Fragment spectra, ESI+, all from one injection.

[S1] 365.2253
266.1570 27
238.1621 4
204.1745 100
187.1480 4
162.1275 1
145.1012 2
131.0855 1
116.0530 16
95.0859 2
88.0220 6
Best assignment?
Ion formula probably C20H33N2O2S+. Confidence 0.75. RT = 10.6 min.
Peaks:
- 266.1570: C15H24NOS+ (C5H9NO lost)
- 238.1621: C14H24NS+
- 204.1745: C14H22N+
- 116.0530: C5H10NS+
- 88.0220: C3H6NS+

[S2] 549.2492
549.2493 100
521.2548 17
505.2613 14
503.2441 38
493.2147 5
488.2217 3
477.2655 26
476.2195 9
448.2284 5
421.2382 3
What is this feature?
Ion formula probably C33H33N4O4+. Confidence 0.58. RT = 11.4 min.
Structure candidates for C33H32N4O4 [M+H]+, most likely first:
- C=Cc1c(C)c2cc3nc4c5c6[nH]c(cc7nc(cc1[nH]2)C(C)=C7CC)c(C)c6C(=O)OC5(O)C(=O)CCC4C3C (9%)
- C=CC1=C(C)c2cc3[nH]c(c4c5[nH]c(cc6nc(cc1n2)C(C)=C6CC)c(C)c5C(=O)OC4=O)C(CCC=O)C3C (in silico) (5%)
- none of these (86%)
Peaks:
- 549.2493: C33H33N4O4+ precursor
- 521.2548: C32H33N4O3+ (CO lost)
- 505.2613: C32H33N4O2+ (CO2 lost)
- 503.2441: C32H31N4O2+ (CH2O2 lost)
- 477.2655: C31H33N4O+ (C2O3 lost)
- 448.2284: C31H30NO2+

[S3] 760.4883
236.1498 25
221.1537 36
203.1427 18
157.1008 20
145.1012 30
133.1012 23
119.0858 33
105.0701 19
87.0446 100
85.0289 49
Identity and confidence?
Small ions: 145.1012 C11H13+, 133.1012 C10H13+, 119.0858 C9H11+, 105.0701 C8H9+, 87.0446 C4H7O2+, 85.0289 C4H5O2+. RT = 11.0 min

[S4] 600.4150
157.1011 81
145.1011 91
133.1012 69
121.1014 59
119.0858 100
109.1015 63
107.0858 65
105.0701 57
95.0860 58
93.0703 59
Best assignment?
Small ions: 157.1011 C12H13+, 145.1011 C11H13+, 133.1012 C10H13+, 121.1014 C9H13+, 119.0858 C9H11+, 109.1015 C8H13+, 107.0858 C8H11+, 105.0701 C8H9+, 95.0860 C7H11+, 93.0703 C7H9+. RT = 11.0 min

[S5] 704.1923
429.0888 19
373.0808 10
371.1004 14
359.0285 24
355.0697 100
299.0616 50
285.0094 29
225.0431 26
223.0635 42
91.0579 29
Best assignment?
Likely siloxane background ion. Confidence 0.95. RT = 11.2 min

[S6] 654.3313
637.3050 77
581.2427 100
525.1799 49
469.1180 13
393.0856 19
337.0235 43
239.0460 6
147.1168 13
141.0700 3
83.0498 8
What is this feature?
[M+NH4]+ of C33H50O8P2; best candidate, uncertain: CC(C)(C)c1ccc(OP2(=O)OCC3(CO2)COP(=O)(Oc2ccc(C(C)(C)C)cc2C(C)(C)C)OC3)c(C(C)(C)C)c1. Likely class: Organic phosphoric acids and derivatives. Confidence 0.66. RT = 11.0 min.
Structure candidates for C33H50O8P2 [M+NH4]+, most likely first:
- CC(C)(C)c1ccc(OP2(=O)OCC3(CO2)COP(=O)(Oc2ccc(C(C)(C)C)cc2C(C)(C)C)OC3)c(C(C)(C)C)c1 (66%)
- none of these (34%)
Peaks:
- 637.3050: C33H51O8P2+ (NH3 lost)
- 581.2427: C29H43O8P2+ (C4H11N lost)
- 525.1799: C25H35O8P2+
- 469.1180: C21H27O8P2+
- 337.0235: C11H15O8P2+
- 147.1168: C11H15+
- 83.0498: C5H7O+

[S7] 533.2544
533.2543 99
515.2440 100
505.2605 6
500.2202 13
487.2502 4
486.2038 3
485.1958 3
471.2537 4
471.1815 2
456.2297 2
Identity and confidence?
C33H33N4O3+; most likely C33H32N4O3 as [M+H]+. No structure assigned. Likely class: Tetrapyrroles and derivatives. Confidence 0.81. RT = 11.3 min.
Peaks:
- 533.2543: C33H33N4O3+ precursor
- 515.2440: C33H31N4O2+ (H2O lost)
- 505.2605: C32H33N4O2+ (CO lost)
- 500.2202: C32H28N4O2+•
- 487.2502: C32H31N4O+ (CH2O2 lost)

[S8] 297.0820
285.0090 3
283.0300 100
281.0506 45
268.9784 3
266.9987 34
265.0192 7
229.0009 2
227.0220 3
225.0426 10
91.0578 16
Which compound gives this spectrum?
Reads as iron adduct ion (FeC10H25O4S+). Confidence 0.68. RT = 10.5 min

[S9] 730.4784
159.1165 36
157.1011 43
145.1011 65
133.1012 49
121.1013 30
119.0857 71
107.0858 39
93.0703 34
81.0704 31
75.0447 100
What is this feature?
Small ions: 157.1011 C12H13+, 145.1011 C11H13+, 133.1012 C10H13+, 121.1013 C9H13+, 119.0857 C9H11+, 107.0858 C8H11+, 93.0703 C7H9+, 81.0704 C6H9+. RT = 11.1 min

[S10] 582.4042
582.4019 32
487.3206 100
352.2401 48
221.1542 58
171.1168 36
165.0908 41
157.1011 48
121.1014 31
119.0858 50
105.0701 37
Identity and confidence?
Small ions: 171.1168 C13H15+, 157.1011 C12H13+, 121.1014 C9H13+, 119.0858 C9H11+, 105.0701 C8H9+. RT = 11.4 min

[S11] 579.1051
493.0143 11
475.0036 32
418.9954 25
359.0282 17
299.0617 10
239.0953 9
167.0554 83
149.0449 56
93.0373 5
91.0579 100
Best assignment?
Likely siloxane background ion. Confidence 0.95. RT = 11.2 min

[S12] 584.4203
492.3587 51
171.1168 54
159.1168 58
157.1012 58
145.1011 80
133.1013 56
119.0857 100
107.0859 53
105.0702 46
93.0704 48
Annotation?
Formula candidates: C38H54N3O2+ (100% of fragment height). Small ions: 171.1168 C13H15+, 159.1168 C12H15+, 157.1012 C12H13+, 145.1011 C11H13+, 133.1013 C10H13+, 119.0857 C9H11+, 107.0859 C8H11+, 105.0702 C8H9+, 93.0704 C7H9+. RT = 11.5 min

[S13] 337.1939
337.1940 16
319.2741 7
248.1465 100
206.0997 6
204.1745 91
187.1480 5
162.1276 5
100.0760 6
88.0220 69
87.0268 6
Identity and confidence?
Ion formula probably C18H29N2O2S+. Confidence 0.53. RT = 10.4 min.
Peaks:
- 337.1940: C18H29N2O2S+ precursor
- 248.1465: C15H22NS+ (C3H7NO2 lost)
- 206.0997: C12H16NS+
- 204.1745: C14H22N+
- 187.1480: C14H19+
- 162.1276: C11H16N+
- 100.0760: C5H10NO+
- 88.0220: C3H6NS+
- 87.0268: C4H7S+

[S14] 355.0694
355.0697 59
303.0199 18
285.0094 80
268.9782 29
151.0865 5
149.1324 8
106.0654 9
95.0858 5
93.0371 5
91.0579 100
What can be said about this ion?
Small ions: 149.1324 C11H17+, 106.0654 C7H8N+. RT = 10.9 min

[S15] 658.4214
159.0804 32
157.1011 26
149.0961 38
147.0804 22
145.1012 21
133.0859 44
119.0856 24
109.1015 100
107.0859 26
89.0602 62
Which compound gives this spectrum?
Small ions: 157.1011 C12H13+, 149.0961 C10H13O+, 145.1012 C11H13+, 133.0859 C6H13O3+, 119.0856 C9H11+, 109.1015 C8H13+, 107.0859 C8H11+, 89.0602 C4H9O2+. Possible markers: 133.0859 (polyethylene glycol unit), 89.0602 (polyethylene glycol unit). RT = 11.0 min

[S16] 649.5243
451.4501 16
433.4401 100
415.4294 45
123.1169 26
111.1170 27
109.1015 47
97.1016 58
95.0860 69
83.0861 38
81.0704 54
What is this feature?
Ion formula C36H73O9+; adduct and structure open. Likely class: Fatty Acyls. Confidence 0.99. RT = 11.3 min.
Peaks:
- 123.1169: C9H15+
- 111.1170: C8H15+
- 109.1015: C8H13+
- 97.1016: C7H13+
- 95.0860: C7H11+
- 83.0861: C6H11+
- 81.0704: C6H9+

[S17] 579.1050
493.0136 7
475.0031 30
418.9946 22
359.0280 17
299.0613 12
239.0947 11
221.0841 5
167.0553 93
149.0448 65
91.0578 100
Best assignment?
Likely siloxane background ion. Confidence 0.95. RT = 10.5 min

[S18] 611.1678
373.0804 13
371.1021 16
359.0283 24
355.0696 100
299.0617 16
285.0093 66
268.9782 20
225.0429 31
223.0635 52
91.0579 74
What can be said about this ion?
Likely siloxane background ion. Confidence 0.95. RT = 11.4 min

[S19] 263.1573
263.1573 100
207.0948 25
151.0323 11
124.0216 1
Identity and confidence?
[M+H]+ of C15H22N2S; best candidate, uncertain: N,N-dibutyl-1,3-benzothiazol-2-amine, CCCCN(CCCC)c1nc2ccccc2s1. Likely class: Benzothiazoles. Confidence 0.51. RT = 10.5 min.
Structure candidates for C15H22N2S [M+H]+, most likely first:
- N,N-dibutyl-1,3-benzothiazol-2-amine, CCCCN(CCCC)c1nc2ccccc2s1 (51%)
- N,N-bis(2-methylpropyl)-1,3-benzothiazol-2-amine, CC(C)CN(CC(C)C)c1nc2ccccc2s1 (4%)
- none of these (45%)
Peaks:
- 263.1573: C15H23N2S+ precursor
- 207.0948: C11H15N2S+ (C4H8 lost)
- 151.0323: C7H7N2S+

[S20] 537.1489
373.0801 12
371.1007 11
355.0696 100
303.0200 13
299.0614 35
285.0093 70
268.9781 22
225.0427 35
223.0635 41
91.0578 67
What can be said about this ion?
Likely siloxane background ion. Confidence 0.95. RT = 11.1 min

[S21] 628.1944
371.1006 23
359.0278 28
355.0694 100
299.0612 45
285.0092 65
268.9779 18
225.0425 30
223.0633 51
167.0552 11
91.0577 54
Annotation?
Likely siloxane background ion. Confidence 0.95. RT = 11.4 min

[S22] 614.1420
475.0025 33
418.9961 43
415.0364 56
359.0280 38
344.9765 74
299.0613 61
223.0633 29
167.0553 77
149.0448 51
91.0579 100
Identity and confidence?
Likely siloxane background ion. Confidence 0.95. RT = 11.3 min

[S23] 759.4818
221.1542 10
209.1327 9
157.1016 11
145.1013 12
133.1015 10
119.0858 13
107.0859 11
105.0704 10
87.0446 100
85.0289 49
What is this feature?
Formula candidates: C47H67O8+ (100% of fragment height). Top candidate: [M+H]+ of C47H66O8. If C47H67O8+: assigned ions: 221.1542 C14H21O2+, 209.1327 C16H17+, 157.1016 C12H13+, 145.1013 C11H13+, 133.1015 C10H13+, 119.0858 C9H11+, 107.0859 C8H11+, 105.0704 C8H9+, 87.0446 C4H7O2+, 85.0289 C4H5O2+. RT = 11.2 min

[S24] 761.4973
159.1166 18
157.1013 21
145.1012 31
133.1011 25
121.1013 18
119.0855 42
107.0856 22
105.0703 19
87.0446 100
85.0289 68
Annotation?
Small ions: 159.1166 C12H15+, 157.1013 C12H13+, 145.1012 C11H13+, 133.1011 C10H13+, 121.1013 C9H13+, 119.0855 C9H11+, 107.0856 C8H11+, 105.0703 C8H9+, 87.0446 C4H7O2+, 85.0289 C4H5O2+. RT = 11.3 min

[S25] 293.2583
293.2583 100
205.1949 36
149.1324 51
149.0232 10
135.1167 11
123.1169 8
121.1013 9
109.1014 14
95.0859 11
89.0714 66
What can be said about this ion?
Formula candidates: C18H33N2O+ (94% of fragment height). Top candidate: [M+H]+ of C18H32N2O. If C18H33N2O+: assigned ions: 205.1949 C15H25+, 149.1324 C11H17+, 135.1167 C10H15+, 123.1169 C9H15+, 121.1013 C9H13+, 109.1014 C8H13+, 95.0859 C7H11+, 89.0714 C3H9N2O+. RT = 10.7 min

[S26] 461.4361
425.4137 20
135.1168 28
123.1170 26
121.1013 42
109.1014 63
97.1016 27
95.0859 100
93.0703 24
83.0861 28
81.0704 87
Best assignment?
A weak lead: FA 31:3, C31H56O2, [M+H]+. Confidence 0.53. RT = 10.7 min.
Peaks:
- 425.4137: C31H53+ (2 H2O lost)
- 135.1168: C10H15+
- 123.1170: C9H15+
- 121.1013: C9H13+
- 109.1014: C8H13+
- 97.1016: C7H13+
- 95.0859: C7H11+
- 93.0703: C7H9+
- 83.0861: C6H11+
- 81.0704: C6H9+

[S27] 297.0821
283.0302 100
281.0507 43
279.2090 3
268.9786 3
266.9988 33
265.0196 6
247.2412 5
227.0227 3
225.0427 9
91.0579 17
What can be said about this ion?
Reads as iron adduct ion (FeC10H25O4S+). Confidence 0.68. RT = 10.9 min

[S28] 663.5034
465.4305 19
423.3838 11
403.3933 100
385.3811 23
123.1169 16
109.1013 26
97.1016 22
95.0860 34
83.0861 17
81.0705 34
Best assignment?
C36H71O10+; most likely C36H70O10 as [M+H]+. No structure assigned. Confidence 0.79. RT = 11.3 min.
Peaks:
- 465.4305: C30H57O3+
- 423.3838: C27H51O3+
- 123.1169: C9H15+
- 109.1013: C8H13+
- 97.1016: C7H13+
- 95.0860: C7H11+
- 83.0861: C6H11+
- 81.0705: C6H9+

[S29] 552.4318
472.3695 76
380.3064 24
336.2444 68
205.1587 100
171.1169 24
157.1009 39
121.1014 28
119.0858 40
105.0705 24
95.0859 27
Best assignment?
Small ions: 171.1169 C13H15+, 121.1014 C9H13+, 119.0858 C9H11+, 105.0705 C8H9+, 95.0859 C7H11+. RT = 11.3 min

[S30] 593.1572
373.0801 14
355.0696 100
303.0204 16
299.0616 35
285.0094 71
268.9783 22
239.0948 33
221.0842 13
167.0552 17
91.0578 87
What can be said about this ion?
Likely siloxane background ion. Confidence 0.95. RT = 11.4 min

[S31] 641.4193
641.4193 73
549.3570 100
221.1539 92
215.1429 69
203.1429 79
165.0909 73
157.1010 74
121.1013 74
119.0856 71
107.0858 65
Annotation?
Ion formula C42H57O5+; adduct and structure open. Likely class: Prenol lipids. Confidence 0.95. RT = 10.5 min.
Structure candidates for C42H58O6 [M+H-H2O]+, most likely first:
- Fucoxanthin, CC(=O)OC1CC(C)(C)C(=C=CC(C)=CC=CC(C)=CC=CC=C(C)C=CC=C(C)C(=O)CC23OC2(C)CC(O)CC3(C)C)C(C)(O)C1 (23%)
- none of these (77%)
Peaks:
- 641.4193: C42H57O5+ precursor
- 549.3570: C35H49O5+ (C7H8 lost)
- 221.1539: C14H21O2+
- 215.1429: C15H19O+
- 203.1429: C14H19O+
- 165.0909: C10H13O2+
- 157.1010: C12H13+
- 121.1013: C9H13+
- 119.0856: C9H11+
- 107.0858: C8H11+

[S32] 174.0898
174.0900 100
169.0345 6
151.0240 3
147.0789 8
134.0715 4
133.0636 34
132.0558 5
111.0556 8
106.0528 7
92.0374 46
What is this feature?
Neutral losses: HCN to 147.0789. Small ions: 134.0715 C7H8N3+, 132.0558 C7H6N3+. RT = 11.5 min

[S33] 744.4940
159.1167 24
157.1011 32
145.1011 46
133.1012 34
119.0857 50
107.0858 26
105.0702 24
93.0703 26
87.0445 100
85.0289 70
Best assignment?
Formula candidates: C45H66N3O6+ (100% of fragment height). Small ions: 159.1167 C12H15+, 157.1011 C12H13+, 145.1011 C11H13+, 133.1012 C10H13+, 119.0857 C9H11+, 107.0858 C8H11+, 105.0702 C8H9+, 93.0703 C7H9+, 87.0445 C4H7O2+, 85.0289 C4H5O2+. RT = 11.3 min

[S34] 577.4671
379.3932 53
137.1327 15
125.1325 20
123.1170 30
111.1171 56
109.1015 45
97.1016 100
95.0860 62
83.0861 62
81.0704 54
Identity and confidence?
[M+H]+ of C32H64O8; probably CC(O)CCCCCCCCCCCCCCCCCCCCCC(O)CCOC1OC(CO)C(O)C(O)C1O or a near isomer. Likely class: Fatty Acyls. Confidence 0.77. RT = 11.0 min.
Structure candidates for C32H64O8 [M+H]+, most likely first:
- CC(O)CCCCCCCCCCCCCCCCCCCCCC(O)CCOC1OC(CO)C(O)C(O)C1O (77%)
- none of these (23%)
Peaks:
- 379.3932: C26H51O+
- 137.1327: C10H17+
- 125.1325: C9H17+
- 123.1170: C9H15+
- 111.1171: C8H15+
- 109.1015: C8H13+
- 97.1016: C7H13+
- 95.0860: C7H11+
- 83.0861: C6H11+
- 81.0704: C6H9+

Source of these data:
Source given for the study: environmental samples
Mass spectrometer: Q Exactive
Preparation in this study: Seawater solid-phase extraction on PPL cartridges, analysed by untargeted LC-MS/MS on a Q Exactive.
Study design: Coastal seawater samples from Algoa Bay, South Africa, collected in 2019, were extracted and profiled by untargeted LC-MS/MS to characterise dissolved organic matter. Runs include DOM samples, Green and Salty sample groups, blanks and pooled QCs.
Extract: PPL solid-phase extraction
Material: coastal sea water DOM
Dataset: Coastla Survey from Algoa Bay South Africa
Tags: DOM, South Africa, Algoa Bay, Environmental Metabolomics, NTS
